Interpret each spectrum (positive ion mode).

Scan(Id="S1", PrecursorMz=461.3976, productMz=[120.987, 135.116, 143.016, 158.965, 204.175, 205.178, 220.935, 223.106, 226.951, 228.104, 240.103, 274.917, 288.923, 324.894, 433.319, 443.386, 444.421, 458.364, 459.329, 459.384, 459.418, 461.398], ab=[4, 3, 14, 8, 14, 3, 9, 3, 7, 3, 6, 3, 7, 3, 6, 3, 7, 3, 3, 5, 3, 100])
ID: Best ion formula, uncertain: C30H53O3+. tR 29.6 min.

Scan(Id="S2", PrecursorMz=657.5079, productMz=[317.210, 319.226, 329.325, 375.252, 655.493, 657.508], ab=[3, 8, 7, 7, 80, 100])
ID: Ion formula C39H70NaO6+; adduct and structure open. tR 29.7 min.

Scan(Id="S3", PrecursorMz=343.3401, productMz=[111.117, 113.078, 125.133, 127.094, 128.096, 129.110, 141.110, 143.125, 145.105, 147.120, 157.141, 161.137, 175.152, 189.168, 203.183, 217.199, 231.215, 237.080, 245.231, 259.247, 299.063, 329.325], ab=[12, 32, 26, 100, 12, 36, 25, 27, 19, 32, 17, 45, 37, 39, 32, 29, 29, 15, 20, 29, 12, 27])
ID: Small ions: 125.133 C9H17+, 111.117 C8H15+. tR 30.7 min.

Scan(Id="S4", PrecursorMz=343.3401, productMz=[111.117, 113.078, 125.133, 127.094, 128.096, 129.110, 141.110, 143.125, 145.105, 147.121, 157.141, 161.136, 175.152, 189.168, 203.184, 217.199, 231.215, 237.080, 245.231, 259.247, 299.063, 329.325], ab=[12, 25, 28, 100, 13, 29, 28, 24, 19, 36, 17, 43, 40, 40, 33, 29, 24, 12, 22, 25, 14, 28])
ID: Small ions: 125.133 C9H17+, 111.117 C8H15+. tR 29.9 min.

Scan(Id="S5", PrecursorMz=629.4764, productMz=[209.116, 288.923, 301.215, 313.275, 317.210, 318.213, 319.225, 320.229, 349.236, 350.240, 373.236, 375.252, 376.255, 629.477], ab=[2, 1, 1, 2, 3, 1, 4, 1, 4, 1, 2, 3, 1, 100], assignment=["C10H18NaO3+", "", "", "C19H37O3+", "", "", "", "", "", "", "C21H34NaO4+", "", "", "C37H66NaO6+ (precursor)"])
ID: Best ion formula, uncertain: C37H66NaO6+. tR 29.5 min.

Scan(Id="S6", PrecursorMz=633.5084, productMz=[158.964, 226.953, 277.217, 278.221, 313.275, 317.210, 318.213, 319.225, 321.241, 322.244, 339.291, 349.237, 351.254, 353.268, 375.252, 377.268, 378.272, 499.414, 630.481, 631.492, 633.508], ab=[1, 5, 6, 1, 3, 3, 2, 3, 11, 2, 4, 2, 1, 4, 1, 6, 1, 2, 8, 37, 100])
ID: Best ion formula, uncertain: C39H69O6+. This ion alone may not settle the call. tR 30.1 min.

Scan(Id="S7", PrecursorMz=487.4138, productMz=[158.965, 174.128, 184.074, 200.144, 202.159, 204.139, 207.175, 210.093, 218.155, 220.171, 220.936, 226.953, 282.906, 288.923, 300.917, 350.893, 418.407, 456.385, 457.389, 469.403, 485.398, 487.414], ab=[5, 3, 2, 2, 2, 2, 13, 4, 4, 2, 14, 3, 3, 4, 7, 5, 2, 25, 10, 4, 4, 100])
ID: Mass differences fit H2O to 469.403. Small ions: 174.128 C12H16N+. tR 30.2 min.

Scan(Id="S8", PrecursorMz=631.4923, productMz=[209.116, 226.953, 249.147, 288.923, 301.215, 313.275, 314.279, 317.210, 319.226, 320.229, 335.258, 349.236, 350.239, 375.252, 376.256, 629.477, 631.493], ab=[1, 1, 1, 1, 2, 3, 1, 1, 11, 2, 1, 5, 1, 6, 1, 13, 100], assignment=["C10H18NaO3+", "", "C13H22NaO3+", "", "", "C19H37O3+", "", "", "", "", "", "", "", "C21H36NaO4+", "", "", "C37H68NaO6+ (precursor)"])
ID: Ion formula C37H68NaO6+; adduct and structure open. Class: Glycerolipids. Estimated probability 1.00. tR 29.4 min.

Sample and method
Species: Nocardia
Instrument: maXis
Preparation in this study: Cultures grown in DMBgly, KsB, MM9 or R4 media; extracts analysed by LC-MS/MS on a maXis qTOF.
Strain: IFM0406
Study: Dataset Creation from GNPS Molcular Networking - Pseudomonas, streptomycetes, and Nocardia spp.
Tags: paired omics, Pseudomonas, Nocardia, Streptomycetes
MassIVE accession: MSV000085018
